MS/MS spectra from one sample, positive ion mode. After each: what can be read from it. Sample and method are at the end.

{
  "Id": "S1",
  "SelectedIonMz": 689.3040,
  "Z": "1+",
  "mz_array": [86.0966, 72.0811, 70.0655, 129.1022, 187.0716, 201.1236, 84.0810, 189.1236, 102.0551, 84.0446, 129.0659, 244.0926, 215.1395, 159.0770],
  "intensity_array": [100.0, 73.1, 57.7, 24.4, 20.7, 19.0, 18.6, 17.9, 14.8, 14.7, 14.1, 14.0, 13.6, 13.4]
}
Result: Small ions: 129.0659 C5H9N2O2+, 102.0551 C4H8NO2+, 86.0966 C5H12N+, 84.0810 C5H10N+, 84.0446 C4H6NO+, 72.0811 C4H10N+, 70.0655 C4H8N+. RT = 106 s

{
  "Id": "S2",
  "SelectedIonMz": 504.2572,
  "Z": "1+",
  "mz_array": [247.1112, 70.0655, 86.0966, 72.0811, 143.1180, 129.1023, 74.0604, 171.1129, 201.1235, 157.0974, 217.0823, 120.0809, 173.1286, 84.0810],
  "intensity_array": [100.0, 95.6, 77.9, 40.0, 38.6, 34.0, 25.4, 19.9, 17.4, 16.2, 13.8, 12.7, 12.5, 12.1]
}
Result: Small ions: 157.0974 C7H13N2O2+, 86.0966 C5H12N+, 84.0810 C5H10N+, 74.0604 C3H8NO+, 72.0811 C4H10N+, 70.0655 C4H8N+. RT = 107 s

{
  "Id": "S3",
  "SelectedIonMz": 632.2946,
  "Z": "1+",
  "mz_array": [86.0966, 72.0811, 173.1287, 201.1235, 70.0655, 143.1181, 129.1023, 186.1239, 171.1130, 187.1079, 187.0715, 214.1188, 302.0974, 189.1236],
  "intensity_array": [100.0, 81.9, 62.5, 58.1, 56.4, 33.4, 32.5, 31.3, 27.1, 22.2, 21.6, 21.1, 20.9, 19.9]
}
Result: Small ions: 143.1181 C7H15N2O+, 86.0966 C5H12N+, 72.0811 C4H10N+, 70.0655 C4H8N+. RT = 105 s

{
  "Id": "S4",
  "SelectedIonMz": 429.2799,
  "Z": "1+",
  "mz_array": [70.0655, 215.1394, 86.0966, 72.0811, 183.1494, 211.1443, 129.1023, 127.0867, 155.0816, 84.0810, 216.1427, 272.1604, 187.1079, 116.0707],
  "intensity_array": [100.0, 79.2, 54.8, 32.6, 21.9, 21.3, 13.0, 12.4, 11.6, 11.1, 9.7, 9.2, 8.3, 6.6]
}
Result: Small ions: 116.0707 C5H10NO2+, 86.0966 C5H12N+, 84.0810 C5H10N+, 72.0811 C4H10N+, 70.0655 C4H8N+. RT = 104 s

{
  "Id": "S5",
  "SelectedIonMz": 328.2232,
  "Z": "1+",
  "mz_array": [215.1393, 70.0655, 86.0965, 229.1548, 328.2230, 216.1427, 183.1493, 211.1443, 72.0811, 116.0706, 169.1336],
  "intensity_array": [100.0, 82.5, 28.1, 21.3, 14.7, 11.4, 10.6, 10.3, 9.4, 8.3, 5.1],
  "ann": ["C10H19N2O3+", "C4H8N+", "C5H12N+", "C11H21N2O3+ (loss of C5H9NO)", "C16H30N3O4+ precursor", "", "C10H19N2O+", "C11H19N2O2+", "C4H10N+", "C5H10NO2+", "C9H17N2O+"]
}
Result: [M+H]+ of C16H29N3O4; a weak lead is CCC(C)C(NC(=O)C1CCCN1C(=O)C(N)C(C)C)C(=O)O or something close to it. RT = 107 s.
Candidates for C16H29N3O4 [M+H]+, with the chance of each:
  Ile-Pro-Val, CCC(C)C(N)C(=O)N1CCCC1C(=O)NC(C(=O)O)C(C)C (28%)
  Leu-Pro-Val, CC(C)CC(N)C(=O)N1CCCC1C(=O)NC(C(=O)O)C(C)C (10%)
  CCC(C)C(NC(=O)C1CCCN1C(=O)C(N)C(C)C)C(=O)O (3%)
  none of these (59%)

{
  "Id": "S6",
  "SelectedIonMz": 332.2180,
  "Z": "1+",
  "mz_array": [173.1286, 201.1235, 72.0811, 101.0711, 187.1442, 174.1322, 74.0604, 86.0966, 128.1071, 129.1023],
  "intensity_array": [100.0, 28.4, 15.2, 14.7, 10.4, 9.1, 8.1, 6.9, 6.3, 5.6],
  "ann": ["C8H17N2O2+", "C9H17N2O3+", "C4H10N+", "C4H9N2O+", "C9H19N2O2+", "", "C3H8NO+", "C5H12N+", "C7H14NO+", ""]
}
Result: Likely formula C15H29N3O5 ([M+H]+, ion C15H30N3O5+). RT = 104 s.
Candidates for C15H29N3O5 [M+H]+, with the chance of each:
  Thr-Val-Leu, CC(C)CC(NC(=O)C(NC(=O)C(N)C(C)O)C(C)C)C(=O)O (20%)
  Thr-Val-Ile, CCC(C)C(NC(=O)C(NC(=O)C(N)C(C)O)C(C)C)C(=O)O (14%)
  none of these (66%)

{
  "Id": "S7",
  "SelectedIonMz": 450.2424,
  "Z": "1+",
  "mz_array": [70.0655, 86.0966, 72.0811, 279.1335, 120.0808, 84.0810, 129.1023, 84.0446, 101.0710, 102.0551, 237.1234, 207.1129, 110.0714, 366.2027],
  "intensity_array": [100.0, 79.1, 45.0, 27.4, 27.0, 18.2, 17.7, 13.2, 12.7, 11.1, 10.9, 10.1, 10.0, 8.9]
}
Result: Best ion formula, uncertain: C22H33N4O6+. The selected precursor is its M+1 isotope peak. RT = 108 s

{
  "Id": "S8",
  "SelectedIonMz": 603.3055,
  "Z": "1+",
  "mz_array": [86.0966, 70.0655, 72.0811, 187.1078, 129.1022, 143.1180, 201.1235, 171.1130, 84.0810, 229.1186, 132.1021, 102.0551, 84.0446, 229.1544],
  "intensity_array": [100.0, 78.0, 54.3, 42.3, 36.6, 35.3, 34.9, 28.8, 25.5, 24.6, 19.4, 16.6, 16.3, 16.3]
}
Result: Small ions: 132.1021 C6H14NO2+, 102.0551 C4H8NO2+, 86.0966 C5H12N+, 84.0810 C5H10N+, 84.0446 C4H6NO+, 72.0811 C4H10N+, 70.0655 C4H8N+. RT = 102 s

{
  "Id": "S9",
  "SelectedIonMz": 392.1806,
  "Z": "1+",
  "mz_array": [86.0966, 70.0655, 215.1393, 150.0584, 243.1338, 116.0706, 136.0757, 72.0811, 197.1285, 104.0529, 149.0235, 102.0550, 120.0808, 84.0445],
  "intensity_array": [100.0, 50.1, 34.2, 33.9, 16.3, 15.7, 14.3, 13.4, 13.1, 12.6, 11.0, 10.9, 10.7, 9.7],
  "ann": ["C5H12N+", "C4H8N+", "C10H19N2O3+", "", "C11H19N2O4+", "C5H10NO2+", "C8H10NO+", "C4H10N+", "C10H17N2O2+", "", "C8H5O3+", "C4H8NO2+", "", "C4H6NO+"]
}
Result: Best ion formula, uncertain: C19H26N3O6+. Another ion of the same compound would help confirm this. RT = 108 s

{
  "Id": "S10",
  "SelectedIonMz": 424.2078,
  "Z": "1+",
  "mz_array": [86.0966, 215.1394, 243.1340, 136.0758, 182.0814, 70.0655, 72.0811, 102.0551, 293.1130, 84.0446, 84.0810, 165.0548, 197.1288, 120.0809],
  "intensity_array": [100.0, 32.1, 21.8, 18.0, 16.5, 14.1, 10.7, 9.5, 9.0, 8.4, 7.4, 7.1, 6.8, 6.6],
  "ann": ["C5H12N+", "C10H19N2O3+", "C11H19N2O4+", "C8H10NO+", "C9H12NO3+", "C4H8N+", "C4H10N+", "C4H8NO2+", "C14H17N2O5+", "C4H6NO+", "C5H10N+", "C9H9O3+", "C10H17N2O2+", ""]
}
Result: [M+H]+ of C20H29N3O7; a weak lead is Glu-Leu-Tyr, CC(C)CC(NC(=O)C(N)CCC(=O)O)C(=O)NC(Cc1ccc(O)cc1)C(=O)O or something close to it. RT = 106 s.
Candidates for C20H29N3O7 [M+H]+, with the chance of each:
  Glu-Leu-Tyr, CC(C)CC(NC(=O)C(N)CCC(=O)O)C(=O)NC(Cc1ccc(O)cc1)C(=O)O (7%)
  Leu-Glu-Tyr, CC(C)CC(N)C(=O)NC(CCC(=O)O)C(=O)NC(Cc1ccc(O)cc1)C(=O)O (5%)
  Glu-Ile-Tyr, CCC(C)C(NC(=O)C(N)CCC(=O)O)C(=O)NC(Cc1ccc(O)cc1)C(=O)O (4%)
  Ile-Glu-Tyr, CCC(C)C(N)C(=O)NC(CCC(=O)O)C(=O)NC(Cc1ccc(O)cc1)C(=O)O (3%)
  none of these (81%)

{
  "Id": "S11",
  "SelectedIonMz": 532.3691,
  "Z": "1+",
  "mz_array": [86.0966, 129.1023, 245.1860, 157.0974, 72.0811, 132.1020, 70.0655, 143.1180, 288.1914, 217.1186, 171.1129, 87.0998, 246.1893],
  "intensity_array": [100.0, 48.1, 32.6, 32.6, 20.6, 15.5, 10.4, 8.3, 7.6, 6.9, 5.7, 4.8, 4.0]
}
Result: Small ions: 157.0974 C7H13N2O2+, 86.0966 C5H12N+, 72.0811 C4H10N+, 70.0655 C4H8N+. RT = 106 s

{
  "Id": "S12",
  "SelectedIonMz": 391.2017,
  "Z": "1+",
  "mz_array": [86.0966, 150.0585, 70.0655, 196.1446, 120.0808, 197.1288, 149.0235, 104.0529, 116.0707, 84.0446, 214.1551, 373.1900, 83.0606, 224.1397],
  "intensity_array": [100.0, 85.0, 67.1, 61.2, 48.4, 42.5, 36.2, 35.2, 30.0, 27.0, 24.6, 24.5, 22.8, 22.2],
  "ann": ["C5H12N+", "C5H12NO2S+", "C4H8N+", "C10H18N3O+", "", "C10H17N2O2+", "C8H5O3+", "C4H10NS+", "C5H10NO2+", "C4H6NO+", "C10H20N3O2+", "C16H29N4O4S+ (loss of H2O)", "C4H7N2+", "C11H18N3O2+"]
}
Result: [M+H]+ of C16H30N4O5S; a weak lead is Gln-Leu-Met, CSCCC(NC(=O)C(CC(C)C)NC(=O)C(N)CCC(N)=O)C(=O)O or something close to it. This scan alone may not settle the call. RT = 104 s.
Candidates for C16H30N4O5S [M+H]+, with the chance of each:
  Gln-Leu-Met, CSCCC(NC(=O)C(CC(C)C)NC(=O)C(N)CCC(N)=O)C(=O)O (15%)
  Gln-Ile-Met, CCC(C)C(NC(=O)C(N)CCC(N)=O)C(=O)NC(CCSC)C(=O)O (11%)
  none of these (74%)

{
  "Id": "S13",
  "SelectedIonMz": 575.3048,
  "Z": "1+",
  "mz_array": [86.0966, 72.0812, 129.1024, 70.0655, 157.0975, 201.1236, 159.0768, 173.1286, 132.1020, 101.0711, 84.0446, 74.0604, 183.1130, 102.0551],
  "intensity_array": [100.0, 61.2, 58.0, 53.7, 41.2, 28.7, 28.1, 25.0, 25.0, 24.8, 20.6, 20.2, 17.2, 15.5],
  "ann": ["C5H12N+", "C4H10N+", "", "C4H8N+", "C7H13N2O2+", "C9H17N2O3+", "C6H11N2O3+", "C8H17N2O2+", "C6H14NO2+", "C4H9N2O+", "C4H6NO+", "C3H8NO+", "C9H15N2O2+", "C4H8NO2+"]
}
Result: Likely formula C24H42N6O10 ([M+H]+, ion C24H43N6O10+). Class: Carboxylic acids and derivatives. This scan alone may not settle the call. RT = 107 s

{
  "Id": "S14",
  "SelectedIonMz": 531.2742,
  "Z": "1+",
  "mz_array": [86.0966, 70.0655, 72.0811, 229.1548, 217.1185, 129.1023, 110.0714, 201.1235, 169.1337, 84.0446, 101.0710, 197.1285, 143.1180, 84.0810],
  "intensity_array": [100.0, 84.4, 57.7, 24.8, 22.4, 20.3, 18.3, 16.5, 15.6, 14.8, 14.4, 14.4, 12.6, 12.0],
  "ann": ["C5H12N+", "C4H8N+", "C4H10N+", "C11H21N2O3+", "C9H17N2O4+", "", "C5H8N3+", "C9H17N2O3+", "C9H17N2O+", "C4H6NO+", "C4H9N2O+", "C10H17N2O2+", "C7H15N2O+", "C5H10N+"]
}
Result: Best ion formula, uncertain: C22H39N6O9+. This scan alone may not settle the call. RT = 108 s

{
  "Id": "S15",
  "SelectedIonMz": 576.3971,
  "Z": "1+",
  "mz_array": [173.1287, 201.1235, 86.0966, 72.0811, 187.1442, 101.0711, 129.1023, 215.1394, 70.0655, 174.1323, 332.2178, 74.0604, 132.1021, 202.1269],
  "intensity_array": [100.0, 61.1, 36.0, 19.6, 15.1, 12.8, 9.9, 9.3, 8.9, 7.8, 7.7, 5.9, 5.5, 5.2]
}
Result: Small ions: 101.0711 C4H9N2O+, 86.0966 C5H12N+, 74.0604 C3H8NO+, 72.0811 C4H10N+, 70.0655 C4H8N+. RT = 104 s

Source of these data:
Organism or sample type: Mus musculus
MS platform: Q Exactive
Material: feces
Strain: C57BL/6N
Method: C18 UHPLC, Q Exactive, positive mode
Project: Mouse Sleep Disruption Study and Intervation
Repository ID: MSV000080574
